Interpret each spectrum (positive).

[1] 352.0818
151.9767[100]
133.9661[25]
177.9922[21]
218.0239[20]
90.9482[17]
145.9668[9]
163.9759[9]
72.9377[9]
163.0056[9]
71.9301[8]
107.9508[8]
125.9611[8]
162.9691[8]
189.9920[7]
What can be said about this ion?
Likely iron adduct ion: FeC12H24O8+. (p = 0.87). It comes off at 136 s.

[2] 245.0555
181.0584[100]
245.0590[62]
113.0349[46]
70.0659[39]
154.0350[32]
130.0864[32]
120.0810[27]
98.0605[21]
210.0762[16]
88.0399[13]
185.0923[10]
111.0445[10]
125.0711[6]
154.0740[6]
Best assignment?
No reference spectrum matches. Formula: undetermined. Small ions: 120.0810 C8H10N+, 113.0349 C4H5N2O2+, 111.0445 C6H7O2+, 98.0605 C5H8NO+, 88.0399 C3H6NO2+, 70.0659 C4H8N+. It comes off at 149 s.

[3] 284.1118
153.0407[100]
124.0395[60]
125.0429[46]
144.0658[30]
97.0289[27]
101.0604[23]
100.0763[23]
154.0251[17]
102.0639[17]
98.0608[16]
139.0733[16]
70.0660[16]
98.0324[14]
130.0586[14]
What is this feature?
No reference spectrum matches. Formula: undetermined. Small ions: 144.0658 C6H10NO3+, 124.0395 C6H6NO2+, 101.0604 C5H9O2+, 100.0763 C5H10NO+, 98.0608 C5H8NO+, 97.0289 C5H5O2+. It comes off at 139 s.

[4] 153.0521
81.0341[100] C5H5O+ (CH5NaO2 lost)
71.0498[86] C4H7O+ (C2H3NaO2 lost)
99.0445[52] C5H7O2+ (CH3NaO lost)
109.0287[50]
127.0391[32]
137.0234[12]
123.0079[10]
83.0133[9] C4H3O2+ (C2H7NaO lost)
70.0658[6]
127.0867[6]
112.0100[5]
121.0153[5]
Best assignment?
Likely formula C6H10O3 ([M+Na]+, ion C6H10NaO3+). (p = 0.78). It comes off at 169 s.

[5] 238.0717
86.0606[100] C4H8NO+ (C7H4O4 lost)
174.0763[80]
238.0711[54] C11H12NO5+ (precursor)
109.0287[50] C6H5O2+ (C5H7NO3 lost)
192.0655[43] C10H10NO3+ (CH2O2 lost)
164.0706[36] C9H10NO2+ (C2H2O3 lost)
154.0500[32] C7H8NO3+ (C4H4O2 lost)
192.1019[30]
128.0708[18]
81.0342[14] C5H5O+ (C6H7NO4 lost)
114.0552[14] C5H8NO2+ (C6H4O3 lost)
178.0863[13]
84.0451[13] C4H6NO+ (C7H6O4 lost)
135.0680[12] C8H9NO+•
What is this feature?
Ion formula probably C11H12NO5+. (p = 0.79). It comes off at 165 s.

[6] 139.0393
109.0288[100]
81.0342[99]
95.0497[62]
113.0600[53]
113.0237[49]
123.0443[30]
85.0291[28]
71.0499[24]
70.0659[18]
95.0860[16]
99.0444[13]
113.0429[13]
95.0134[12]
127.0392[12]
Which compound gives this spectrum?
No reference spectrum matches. Formula: undetermined. Precursor loses CH2O to 109.0288, CO2 to 95.0497. Small ions: 123.0443 C7H7O2+, 113.0237 C5H5O3+, 109.0288 C6H5O2+, 99.0444 C5H7O2+, 95.0497 C6H7O+, 95.0134 C5H3O2+, 85.0291 C4H5O2+, 81.0342 C5H5O+, 71.0499 C4H7O+. It comes off at 164 s.

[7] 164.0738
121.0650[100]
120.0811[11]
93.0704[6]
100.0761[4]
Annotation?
Ion formula C6H14NO2S+; adduct and structure open. A better scan would help confirm this. Some main peaks are unassigned, so the spectrum may be mixed. It comes off at 144 s.

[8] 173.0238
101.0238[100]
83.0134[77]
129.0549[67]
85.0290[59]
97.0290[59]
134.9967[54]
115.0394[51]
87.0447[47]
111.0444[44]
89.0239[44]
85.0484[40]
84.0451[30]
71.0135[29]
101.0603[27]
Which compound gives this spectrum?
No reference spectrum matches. Formula: undetermined. Small ions: 111.0444 C6H7O2+, 97.0290 C5H5O2+, 84.0451 C4H6NO+. It comes off at 195 s.

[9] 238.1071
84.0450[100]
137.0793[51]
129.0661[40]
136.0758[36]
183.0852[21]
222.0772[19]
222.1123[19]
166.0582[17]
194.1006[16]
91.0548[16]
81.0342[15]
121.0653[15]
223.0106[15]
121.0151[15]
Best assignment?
Ion formula probably C12H16NO4+. It comes off at 158 s.

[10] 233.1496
74.0607[100] C3H8NO+ (C7H13NO3 lost)
86.0970[35] C5H12N+ (C5H9NO4 lost)
132.1021[29] C6H14NO2+ (C4H7NO2 lost)
187.1442[25] C9H19N2O2+ (CH2O2 lost)
105.0373[15]
233.1497[14] C10H21N2O4+ (precursor)
215.1392[6] C10H19N2O3+ (H2O lost)
101.0714[6] C4H9N2O+ (C6H12O3 lost)
84.0450[5] C4H6NO+ (C6H15NO3 lost)
What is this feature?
Likely formula C10H20N2O4 ([M+H]+, ion C10H21N2O4+). (p = 0.97). It comes off at 180 s.
Structure candidates for C10H20N2O4 [M+H]+, most likely first: Threonylleucine, CC(C)CC(NC(=O)C(N)C(C)O)C(=O)O, p=30%; Thr-Ile, CCC(C)C(NC(=O)C(N)C(C)O)C(=O)O, p=10%; something else, p=60%

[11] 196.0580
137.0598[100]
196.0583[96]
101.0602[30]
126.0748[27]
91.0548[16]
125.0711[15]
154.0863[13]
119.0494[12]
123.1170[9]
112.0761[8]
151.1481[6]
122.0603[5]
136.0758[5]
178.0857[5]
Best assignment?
Ion formula probably C7H11NNaO4+. This ion alone may not settle the call. It comes off at 151 s.

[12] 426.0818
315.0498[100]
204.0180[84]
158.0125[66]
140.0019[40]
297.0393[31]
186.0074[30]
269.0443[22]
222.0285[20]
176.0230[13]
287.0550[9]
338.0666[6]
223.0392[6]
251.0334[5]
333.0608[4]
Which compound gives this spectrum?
Likely metal adduct ion. (p = 0.50). It comes off at 181 s.

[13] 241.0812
98.0605[100] C5H8NO+ (C5H5NO4 lost)
197.1286[47]
84.0450[14] C4H6NO+ (C6H7NO4 lost)
70.0658[6] C4H8N+ (C6H5NO5 lost)
86.0970[6]
72.0814[5] C4H10N+ (C6H3NO5 lost)
225.0218[5]
225.0407[5]
144.0652[4] C6H10NO3+ (C4H3NO2 lost)
Annotation?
Ion formula probably C10H13N2O5+. (p = 0.68). It comes off at 166 s.

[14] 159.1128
100.0761[100] C5H10NO+ (piece *CCCNC(C)=O)
99.0921[11] C5H11N2+ (C2H4O2 lost)
117.1025[11] C5H13N2O+ (C2H2O lost)
99.0445[11] C5H7O2+ (C2H8N2 lost)
146.9614[6]
71.0499[5] C4H7O+ (C3H8N2O lost)
128.9509[5]
81.0341[5] C5H5O+ (C2H10N2O lost)
Best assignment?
Likely N-(3-acetamidopropyl)acetamide, CC(=O)NCCCNC(C)=O (C7H14N2O2, [M+H]+). Likely class: Carboxylic acids and derivatives. (p = 0.70). It comes off at 192 s.
Structure candidates for C7H14N2O2 [M+H]+, most likely first: N-(3-acetamidopropyl)acetamide, CC(=O)NCCCNC(C)=O, p=70%; something else, p=30%

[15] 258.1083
84.0450[100] C4H6NO+ (C6H10N2O4 lost)
84.0814[62] C5H10N+ (C5H6N2O5 lost)
213.1234[37]
85.0483[36]
130.0500[20] C5H8NO3+ (C5H8N2O2 lost)
242.0853[18]
241.1193[17]
131.0536[16]
169.0607[13] C7H9N2O3+ (C3H7NO2 lost)
98.0604[12] C5H8NO+ (C5H8N2O4 lost)
195.1127[11]
224.0747[10]
223.0716[10] C10H11N2O4+ (H2O + NH3 lost)
129.0660[8] C5H9N2O2+ (C5H7NO3 lost)
Identity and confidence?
Likely formula C10H15N3O5 ([M+H]+, ion C10H16N3O5+). (p = 0.89). It comes off at 163 s.

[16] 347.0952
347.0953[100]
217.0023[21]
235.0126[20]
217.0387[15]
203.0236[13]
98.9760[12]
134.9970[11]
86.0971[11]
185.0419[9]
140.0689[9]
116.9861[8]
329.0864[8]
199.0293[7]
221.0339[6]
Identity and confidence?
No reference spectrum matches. Formula: undetermined. Precursor loses H2O to 329.0864, C6H10O5 to 185.0419. Small ions: 86.0971 C5H12N+. It comes off at 197 s.

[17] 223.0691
180.0658[100]
124.0396[81] C6H6NO2+ (C2H6NNaO2 lost)
101.0238[42] C4H5O3+ (C4H7N2NaO lost)
134.0236[40] C7H4NO2+ (CH8NNaO2 lost)
152.0343[39] C7H6NO3+ (CH6NNaO lost)
84.0449[34] C4H6NO+ (C4H6NNaO3 lost)
201.0201[34]
162.0548[32]
111.0440[28] C6H7O2+ (C2H5N2NaO2 lost)
206.0812[24]
219.0289[24]
166.0502[21] C8H8NO3+ (H4NNaO lost)
134.0602[20] C8H8NO+ (H4NNaO3 lost)
114.0666[18]
Annotation?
Ion formula probably C8H12N2NaO4+. This ion alone may not settle the call. (p = 0.75). It comes off at 184 s.

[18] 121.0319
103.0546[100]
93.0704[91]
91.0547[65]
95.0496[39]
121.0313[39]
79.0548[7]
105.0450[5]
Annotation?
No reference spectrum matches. Formula: undetermined. It comes off at 153 s.

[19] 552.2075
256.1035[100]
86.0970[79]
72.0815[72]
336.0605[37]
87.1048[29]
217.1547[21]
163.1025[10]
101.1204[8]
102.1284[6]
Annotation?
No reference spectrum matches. Formula: undetermined. Small ions: 102.1284 C6H16N+, 86.0970 C5H12N+, 72.0815 C4H10N+. It comes off at 138 s.

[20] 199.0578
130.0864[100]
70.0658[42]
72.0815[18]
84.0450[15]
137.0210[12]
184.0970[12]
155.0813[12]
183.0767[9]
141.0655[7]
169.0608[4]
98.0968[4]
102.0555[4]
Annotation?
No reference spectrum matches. Formula: undetermined. It comes off at 137 s.

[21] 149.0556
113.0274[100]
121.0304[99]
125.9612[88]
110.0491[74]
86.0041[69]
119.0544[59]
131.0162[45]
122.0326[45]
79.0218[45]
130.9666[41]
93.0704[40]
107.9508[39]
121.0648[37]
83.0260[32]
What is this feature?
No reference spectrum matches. Formula: undetermined. It comes off at 136 s.

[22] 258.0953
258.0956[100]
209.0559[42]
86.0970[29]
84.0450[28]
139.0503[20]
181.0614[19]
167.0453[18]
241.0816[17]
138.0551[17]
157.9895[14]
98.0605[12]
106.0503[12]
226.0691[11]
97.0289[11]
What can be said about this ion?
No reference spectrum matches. Formula: undetermined. Precursor loses CH4O to 226.0691. Small ions: 139.0503 C6H7N2O2+, 106.0503 C3H8NO3+, 98.0605 C5H8NO+, 86.0970 C5H12N+, 84.0450 C4H6NO+. It comes off at 152 s.

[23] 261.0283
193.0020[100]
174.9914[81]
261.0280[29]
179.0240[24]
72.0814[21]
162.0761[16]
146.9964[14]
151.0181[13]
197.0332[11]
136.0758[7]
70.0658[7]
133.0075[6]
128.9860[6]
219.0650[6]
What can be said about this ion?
Likely metal adduct ion. (p = 0.76). It comes off at 150 s.

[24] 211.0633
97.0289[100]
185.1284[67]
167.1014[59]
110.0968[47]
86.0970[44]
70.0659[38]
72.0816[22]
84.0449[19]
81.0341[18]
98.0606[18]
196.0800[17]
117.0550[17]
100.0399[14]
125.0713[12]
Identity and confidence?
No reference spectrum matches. Formula: undetermined. Small ions: 125.0713 C6H9N2O+, 117.0550 C5H9O3+, 110.0968 C7H12N+, 98.0606 C5H8NO+, 84.0449 C4H6NO+, 81.0341 C5H5O+, 70.0659 C4H8N+. It comes off at 141 s.

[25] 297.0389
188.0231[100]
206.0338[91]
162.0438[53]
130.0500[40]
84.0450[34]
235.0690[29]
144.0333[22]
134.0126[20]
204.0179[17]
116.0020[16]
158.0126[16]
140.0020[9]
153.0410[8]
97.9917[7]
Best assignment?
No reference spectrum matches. Formula: undetermined. Small ions: 130.0500 C5H8NO3+, 84.0450 C4H6NO+. It comes off at 180 s.

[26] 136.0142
91.0548[100]
81.0090[98] C3HN2O+ (C2HNO lost)
119.0494[39]
108.0196[36] C4H2N3O+ (CO lost)
93.0089[30] C4HN2O+ (HNCO lost)
136.0139[16] C5H2N3O2+ (precursor)
126.0553[12]
70.0659[10]
118.0653[8]
118.0864[7]
108.0446[5]
118.0411[5]
80.0501[4]
Annotation?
Ion formula probably C5H2N3O2+. This ion alone may not settle the call. (p = 0.75). It comes off at 143 s.

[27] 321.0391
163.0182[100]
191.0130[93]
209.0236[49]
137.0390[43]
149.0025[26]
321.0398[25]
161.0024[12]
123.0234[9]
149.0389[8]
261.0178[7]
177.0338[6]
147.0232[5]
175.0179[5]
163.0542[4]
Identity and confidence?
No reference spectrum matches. Candidate ion formulas, none certain: C10H13N2O8S+ 0.15. It comes off at 163 s.

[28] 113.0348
113.0348[100] C4H5N2O2+ (precursor)
70.0294[35] C3H4NO+ (HNCO lost)
96.0084[26] C4H2NO2+ (NH3 lost)
95.0244[4] C4H3N2O+ (H2O lost)
Identity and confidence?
Likely Uracil, O=c1cc[nH]c(=O)[nH]1 (C4H4N2O2, [M+H]+). (p = 0.80). It comes off at 137 s.
Structure candidates for C4H4N2O2 [M+H]+, most likely first: Uracil, O=c1cc[nH]c(=O)[nH]1, p=80%; something else, p=20%

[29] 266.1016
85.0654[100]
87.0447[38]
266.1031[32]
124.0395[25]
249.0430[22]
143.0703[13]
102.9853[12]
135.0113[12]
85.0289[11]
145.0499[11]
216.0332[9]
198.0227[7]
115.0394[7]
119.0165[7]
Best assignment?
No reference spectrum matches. Candidate ion formulas, none certain: C13H16NO5+ 0.82. Top candidate: [M+H]+ of C13H15NO5. If C13H16NO5+: assigned ions: 145.0499 C6H9O4+, 143.0703 C7H11O3+, 124.0395 C6H6NO2+, 115.0394 C5H7O3+, 87.0447 C4H7O2+, 85.0654 C5H9O+, 85.0289 C4H5O2+. It comes off at 192 s.

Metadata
Species named by the depositors: Streptomyces
Acquired on: Q Exactive
Genotype: wild type
Extract: methanol
Study: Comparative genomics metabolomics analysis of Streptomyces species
